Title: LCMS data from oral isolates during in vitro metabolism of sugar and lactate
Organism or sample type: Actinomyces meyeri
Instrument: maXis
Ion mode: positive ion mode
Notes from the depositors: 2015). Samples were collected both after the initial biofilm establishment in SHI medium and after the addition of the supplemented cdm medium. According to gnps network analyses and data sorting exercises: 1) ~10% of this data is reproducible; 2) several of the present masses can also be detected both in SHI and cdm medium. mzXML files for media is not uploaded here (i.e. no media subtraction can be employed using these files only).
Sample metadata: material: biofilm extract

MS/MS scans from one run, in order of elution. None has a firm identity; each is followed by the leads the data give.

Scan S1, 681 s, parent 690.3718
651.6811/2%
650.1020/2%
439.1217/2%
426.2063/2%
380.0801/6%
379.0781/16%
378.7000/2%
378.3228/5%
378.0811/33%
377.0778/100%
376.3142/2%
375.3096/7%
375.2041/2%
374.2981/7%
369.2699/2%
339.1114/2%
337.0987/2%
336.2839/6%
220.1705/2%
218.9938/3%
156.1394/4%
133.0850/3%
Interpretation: Candidate ion formulas, none certain: C33H56NO14+ 0.30.

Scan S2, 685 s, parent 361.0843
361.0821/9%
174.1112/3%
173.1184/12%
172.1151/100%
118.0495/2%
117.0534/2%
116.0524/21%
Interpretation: Candidate ion formulas, none certain: C15H18N2NaO5S+ 0.08.

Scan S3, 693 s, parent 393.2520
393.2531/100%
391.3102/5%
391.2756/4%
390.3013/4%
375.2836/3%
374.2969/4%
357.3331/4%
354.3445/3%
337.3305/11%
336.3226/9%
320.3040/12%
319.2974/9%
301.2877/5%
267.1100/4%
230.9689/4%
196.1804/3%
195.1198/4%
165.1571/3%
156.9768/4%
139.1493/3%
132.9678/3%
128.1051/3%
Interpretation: Small ions: 139.1493 C10H19+.

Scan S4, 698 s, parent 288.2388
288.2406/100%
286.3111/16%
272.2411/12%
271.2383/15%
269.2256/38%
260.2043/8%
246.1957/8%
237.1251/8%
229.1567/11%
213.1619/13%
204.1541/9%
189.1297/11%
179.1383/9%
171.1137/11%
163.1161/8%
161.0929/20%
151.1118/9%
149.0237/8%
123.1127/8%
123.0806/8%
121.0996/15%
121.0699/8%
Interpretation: Neutral losses: C2H4 to 260.2043.

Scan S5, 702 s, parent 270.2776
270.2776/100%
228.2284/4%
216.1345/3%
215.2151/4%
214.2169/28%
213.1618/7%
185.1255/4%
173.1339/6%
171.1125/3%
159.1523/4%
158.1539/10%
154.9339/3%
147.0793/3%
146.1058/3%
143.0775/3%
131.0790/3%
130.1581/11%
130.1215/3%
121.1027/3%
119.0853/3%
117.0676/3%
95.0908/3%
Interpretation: Candidate ion formulas, none certain: C17H36NO+ 0.10. Neutral losses: C3H6 to 228.2284. Small ions: 130.1581 C8H20N+.

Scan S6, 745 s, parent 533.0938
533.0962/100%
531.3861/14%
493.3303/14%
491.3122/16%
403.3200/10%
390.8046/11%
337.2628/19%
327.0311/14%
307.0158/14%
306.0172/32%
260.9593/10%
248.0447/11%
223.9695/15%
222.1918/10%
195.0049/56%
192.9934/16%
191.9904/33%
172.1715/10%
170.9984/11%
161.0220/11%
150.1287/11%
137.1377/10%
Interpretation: Small ions: 150.1287 C10H16N+.

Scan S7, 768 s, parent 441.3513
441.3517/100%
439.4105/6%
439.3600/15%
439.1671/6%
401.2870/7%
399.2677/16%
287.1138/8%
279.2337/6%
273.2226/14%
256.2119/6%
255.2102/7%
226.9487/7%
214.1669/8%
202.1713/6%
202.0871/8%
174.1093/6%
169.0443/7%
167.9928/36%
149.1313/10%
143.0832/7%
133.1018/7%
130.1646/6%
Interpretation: Not annotated.

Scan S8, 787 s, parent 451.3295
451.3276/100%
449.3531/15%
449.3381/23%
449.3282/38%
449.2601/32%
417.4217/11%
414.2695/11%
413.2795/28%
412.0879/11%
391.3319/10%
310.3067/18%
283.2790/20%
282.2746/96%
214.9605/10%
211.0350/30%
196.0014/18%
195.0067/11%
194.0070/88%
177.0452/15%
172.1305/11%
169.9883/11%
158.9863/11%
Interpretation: Neutral losses: C2H8NO4P to 310.3067.
